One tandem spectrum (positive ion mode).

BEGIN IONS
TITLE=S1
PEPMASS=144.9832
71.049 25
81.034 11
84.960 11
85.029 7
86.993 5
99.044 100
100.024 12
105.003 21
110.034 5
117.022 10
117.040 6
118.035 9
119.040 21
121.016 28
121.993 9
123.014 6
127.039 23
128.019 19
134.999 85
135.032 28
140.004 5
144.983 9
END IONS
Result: No confident formula. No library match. RT 54 s.

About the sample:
Organism or sample type: Solanum lycopersicum
Acquired on: Q Exactive
Study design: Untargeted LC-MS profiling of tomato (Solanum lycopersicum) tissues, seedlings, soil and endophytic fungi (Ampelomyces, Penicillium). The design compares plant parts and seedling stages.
Material: Seedling
Extract: methanol-water (1:1)
Method: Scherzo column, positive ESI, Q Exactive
Time: 3 days post planting
Data set: Tomato Endophyte Positive Mode
Tags: Tomato, Endophyte
MassIVE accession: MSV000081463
